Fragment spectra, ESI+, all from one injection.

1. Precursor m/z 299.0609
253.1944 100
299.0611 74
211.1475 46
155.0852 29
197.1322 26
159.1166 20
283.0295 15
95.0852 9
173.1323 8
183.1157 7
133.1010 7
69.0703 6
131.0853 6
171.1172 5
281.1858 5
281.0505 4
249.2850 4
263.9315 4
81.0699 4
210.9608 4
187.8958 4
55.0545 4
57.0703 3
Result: Reads as metal adduct ion. This scan alone may not settle the call. Confidence 0.73. Observed at 5.9 min.

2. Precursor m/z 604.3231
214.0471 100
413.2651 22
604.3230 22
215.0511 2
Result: Best ion formula, uncertain: C34H47NNaO7+. Confidence 0.64. Observed at 5.9 min.
Structure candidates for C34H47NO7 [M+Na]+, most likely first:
  CC(CCC(=O)O)C1CCC2C3C(O)CC4CC(OC(=O)CC5C(=O)Nc6ccccc65)CCC4(C)C3CC(O)C12C (in silico) 23%
  something else 77%
Annotated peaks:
  604.3230 = C34H47NNaO7+ (precursor)
  413.2651 = C24H38NaO4+
  214.0471 = C10H9NNaO3+

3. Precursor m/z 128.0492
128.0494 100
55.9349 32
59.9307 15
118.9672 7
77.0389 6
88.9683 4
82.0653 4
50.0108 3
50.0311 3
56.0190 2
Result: Best ion formula, uncertain: C9H6N+. This ion alone may not settle the call. Observed at 5.9 min.

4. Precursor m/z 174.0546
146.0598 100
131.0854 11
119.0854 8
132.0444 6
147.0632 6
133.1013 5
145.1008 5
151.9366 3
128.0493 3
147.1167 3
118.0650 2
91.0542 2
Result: Likely formula C10H7NO2 ([M+H]+, ion C10H8NO2+). Confidence 0.74. Observed at 5.9 min.
Structure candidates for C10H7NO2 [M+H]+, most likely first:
  N-Phenylmaleimide, O=C1C=CC(=O)N1c1ccccc1 17%
  something else 83%
Annotated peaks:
  146.0598 = C9H8NO+ loss of CO
  132.0444 = C8H6NO+ loss of C2H2O

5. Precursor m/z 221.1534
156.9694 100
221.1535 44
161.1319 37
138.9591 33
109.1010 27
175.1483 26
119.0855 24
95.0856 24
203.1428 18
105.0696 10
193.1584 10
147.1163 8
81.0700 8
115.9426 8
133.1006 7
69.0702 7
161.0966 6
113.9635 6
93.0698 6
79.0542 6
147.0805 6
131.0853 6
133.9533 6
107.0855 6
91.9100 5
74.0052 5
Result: Likely formula C14H20O2 ([M+H]+, ion C14H21O2+). Confidence 0.86. Observed at 5.9 min.
Annotated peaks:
  221.1535 = C14H21O2+ (precursor)
  203.1428 = C14H19O+ loss of H2O
  193.1584 = C13H21O+ loss of CO
  175.1483 = C13H19+ loss of CH2O2
  161.1319 = C12H17+ loss of C2H4O2
  161.0966 = C11H13O+ loss of C3H8O
  147.1163 = C11H15+ loss of C3H6O2
  147.0805 = C10H11O+ loss of C4H10O
  133.1006 = C10H13+ loss of C4H8O2
  131.0853 = C10H11+ loss of C4H10O2
  119.0855 = C9H11+
  109.1010 = C8H13+
  107.0855 = C8H11+
  105.0696 = C8H9+
  95.0856 = C7H11+
  93.0698 = C7H9+
  81.0700 = C6H9+
  79.0542 = C6H7+
  69.0702 = C5H9+

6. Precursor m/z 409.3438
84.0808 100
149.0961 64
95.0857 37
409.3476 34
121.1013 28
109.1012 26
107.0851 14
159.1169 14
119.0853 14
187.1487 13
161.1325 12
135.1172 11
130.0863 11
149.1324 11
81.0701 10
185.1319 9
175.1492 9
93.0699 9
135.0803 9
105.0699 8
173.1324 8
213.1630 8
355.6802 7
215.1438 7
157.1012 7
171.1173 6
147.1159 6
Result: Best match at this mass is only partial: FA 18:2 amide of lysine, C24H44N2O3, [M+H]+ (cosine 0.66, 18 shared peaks). No confident formula. By mass alone: 173.1324 C13H17+, 171.1173 C13H15+, 161.1325 C12H17+, 159.1169 C12H15+, 157.1012 C12H13+, 149.1324 C11H17+, 149.0961 C10H13O+, 147.1159 C11H15+, 135.1172 C10H15+, 135.0803 C9H11O+, 130.0863 C6H12NO2+, 121.1013 C9H13+, 119.0853 C9H11+, 109.1012 C8H13+, 107.0851 C8H11+, 105.0699 C8H9+, 95.0857 C7H11+, 93.0699 C7H9+, 84.0808 C5H10N+, 81.0701 C6H9+. Possible markers: 84.0808 (lysine or pipecolate immonium). Observed at 6.0 min.

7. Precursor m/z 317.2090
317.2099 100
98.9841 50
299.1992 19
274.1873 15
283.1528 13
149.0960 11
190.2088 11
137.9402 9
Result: Best ion formula, uncertain: C18H30NaO3+. This scan alone may not settle the call. Confidence 0.64. Observed at 6.0 min.
Annotated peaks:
  317.2099 = C18H30NaO3+ (precursor)
  299.1992 = C18H28NaO2+ loss of H2O
  149.0960 = C10H13O+

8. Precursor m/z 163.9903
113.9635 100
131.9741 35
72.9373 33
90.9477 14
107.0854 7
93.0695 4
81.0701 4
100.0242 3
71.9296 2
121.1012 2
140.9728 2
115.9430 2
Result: Reads as inorganic or metal-containing ion. Confidence 0.80. Observed at 6.0 min.

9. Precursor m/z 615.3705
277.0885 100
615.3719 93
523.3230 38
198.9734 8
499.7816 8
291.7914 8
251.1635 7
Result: Best ion formula, uncertain: C31H52N4NaO7+. This ion alone may not settle the call. Confidence 0.54. Observed at 6.0 min.
Annotated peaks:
  615.3719 = C31H52N4NaO7+ (precursor)
  523.3230 = C28H44N4NaO4+ loss of C3H8O3
  251.1635 = C15H23O3+

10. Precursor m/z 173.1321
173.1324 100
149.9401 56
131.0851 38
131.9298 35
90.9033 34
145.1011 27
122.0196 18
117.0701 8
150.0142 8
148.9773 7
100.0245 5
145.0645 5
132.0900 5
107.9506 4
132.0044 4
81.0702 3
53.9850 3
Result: Composition C13H17+; not identified further. This scan alone may not settle the call. Observed at 6.0 min.

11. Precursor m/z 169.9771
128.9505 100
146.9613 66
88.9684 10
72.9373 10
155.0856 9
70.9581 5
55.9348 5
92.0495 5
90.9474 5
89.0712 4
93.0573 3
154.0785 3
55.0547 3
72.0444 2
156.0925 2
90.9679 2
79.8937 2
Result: Reads as inorganic or metal-containing ion. Confidence 0.80. Observed at 6.1 min.

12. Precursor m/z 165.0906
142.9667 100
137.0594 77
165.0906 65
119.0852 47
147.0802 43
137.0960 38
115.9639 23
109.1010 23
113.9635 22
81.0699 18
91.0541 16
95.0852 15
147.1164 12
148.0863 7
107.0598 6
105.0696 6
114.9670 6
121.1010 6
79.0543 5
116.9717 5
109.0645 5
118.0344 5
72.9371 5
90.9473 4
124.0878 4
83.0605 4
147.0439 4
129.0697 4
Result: Likely formula C10H12O2 ([M+H]+, ion C10H13O2+). Confidence 0.80. Observed at 6.1 min.
Structure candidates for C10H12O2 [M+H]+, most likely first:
  Thymoquinone, CC1=CC(=O)C(C(C)C)=CC1=O 26%
  3-methyl-6-propan-2-ylcyclohexa-3,5-diene-1,2-dione, CC1=CC=C(C(C)C)C(=O)C1=O 9%
  2-methyl-6-propan-2-ylcyclohexa-2,5-diene-1,4-dione, CC1=CC(=O)C=C(C(C)C)C1=O 7%
  2-ethylidene-4-propan-2-ylcyclopent-4-ene-1,3-dione, CC=C1C(=O)C=C(C(C)C)C1=O 5%
  2,6-dimethyl-2,3-dihydro-1-benzofuran-4-ol, Cc1cc(O)c2c(c1)OC(C)C2 4%
  something else 49%
Annotated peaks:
  165.0906 = C10H13O2+ (precursor)
  147.0802 = C10H11O+ loss of H2O
  137.0960 = C9H13O+ loss of CO
  137.0594 = C8H9O2+ loss of C2H4
  121.1010 = C9H13+ loss of CO2
  119.0852 = C9H11+ loss of CH2O2
  109.1010 = C8H13+ loss of C2O2
  109.0645 = C7H9O+ loss of C3H4O
  105.0696 = C8H9+ loss of C2H4O2
  95.0852 = C7H11+ loss of C3H2O2
  91.0541 = C7H7+ loss of C3H6O2
  81.0699 = C6H9+ loss of C4H4O2
  79.0543 = C6H7+ loss of C4H6O2

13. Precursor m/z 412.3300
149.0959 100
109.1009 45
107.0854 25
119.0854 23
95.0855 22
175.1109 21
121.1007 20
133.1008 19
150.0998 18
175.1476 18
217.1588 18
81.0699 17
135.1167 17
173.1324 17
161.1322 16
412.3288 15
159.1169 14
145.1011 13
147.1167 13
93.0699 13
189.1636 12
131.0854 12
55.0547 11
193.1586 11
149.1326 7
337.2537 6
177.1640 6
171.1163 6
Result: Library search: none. No confident formula. By mass alone: 173.1324 C13H17+, 171.1163 C13H15+, 161.1322 C12H17+, 159.1169 C12H15+, 149.1326 C11H17+, 149.0959 C10H13O+, 147.1167 C11H15+, 145.1011 C11H13+, 135.1167 C10H15+, 133.1008 C10H13+, 131.0854 C10H11+, 121.1007 C9H13+, 119.0854 C9H11+, 109.1009 C8H13+, 107.0854 C8H11+, 95.0855 C7H11+, 93.0699 C7H9+, 81.0699 C6H9+, 55.0547 C4H7+. Observed at 6.2 min.

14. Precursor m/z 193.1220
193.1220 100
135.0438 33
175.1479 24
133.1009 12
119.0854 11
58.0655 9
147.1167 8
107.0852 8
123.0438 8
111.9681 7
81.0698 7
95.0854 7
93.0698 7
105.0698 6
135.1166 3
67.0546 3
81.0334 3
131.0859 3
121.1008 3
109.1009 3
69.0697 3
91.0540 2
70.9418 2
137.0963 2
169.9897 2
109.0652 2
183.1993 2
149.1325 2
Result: [M+H-H2O]+ of C12H18O3; a weak lead is Jasmonic acid, CCC=CCC1C(=O)CCC1CC(=O)O or something close to it. Confidence 0.62. Observed at 6.2 min.
Structure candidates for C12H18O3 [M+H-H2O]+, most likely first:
  Jasmonic acid, CCC=CCC1C(=O)CCC1CC(=O)O 13%
  something else 87%
Annotated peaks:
  193.1220 = C12H17O2+ (precursor)
  149.1325 = C11H17+ loss of CO2
  147.1167 = C11H15+ loss of CH2O2
  137.0963 = C9H13O+ loss of C3H4O
  135.1166 = C10H15+ loss of C2H2O2
  135.0438 = C8H7O2+ loss of C4H10
  133.1009 = C10H13+ loss of C2H4O2
  131.0859 = C10H11+ loss of C2H6O2
  123.0438 = C7H7O2+ loss of C5H10
  121.1008 = C9H13+ loss of C3H4O2
  119.0854 = C9H11+ loss of C3H6O2
  109.1009 = C8H13+ loss of C4H4O2
  109.0652 = C7H9O+ loss of C5H8O
  107.0852 = C8H11+ loss of C4H6O2
  105.0698 = C8H9+ loss of C4H8O2
  95.0854 = C7H11+ loss of C5H6O2
  93.0698 = C7H9+
  91.0540 = C7H7+
  81.0698 = C6H9+
  81.0334 = C5H5O+
  69.0697 = C5H9+
  67.0546 = C5H7+

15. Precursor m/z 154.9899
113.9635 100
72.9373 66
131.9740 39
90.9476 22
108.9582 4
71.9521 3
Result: Reads as inorganic or metal-containing ion. Confidence 0.80. Observed at 6.2 min.

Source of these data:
Species: Mus musculus
Acquired on: Q Exactive
Preparation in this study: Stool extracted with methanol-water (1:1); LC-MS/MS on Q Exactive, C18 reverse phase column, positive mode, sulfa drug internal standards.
Sleep: sleep deprivation
Time: pre sleep deprivation
Method: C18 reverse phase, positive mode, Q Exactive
Strain: C57BL/6N
Material: stool
Treatment: MV
Latitude and longitude as deposited: 42.06 N, 87.67 W
Extract: methanol-water (1:1)
Dataset: ONR Primary - Stool
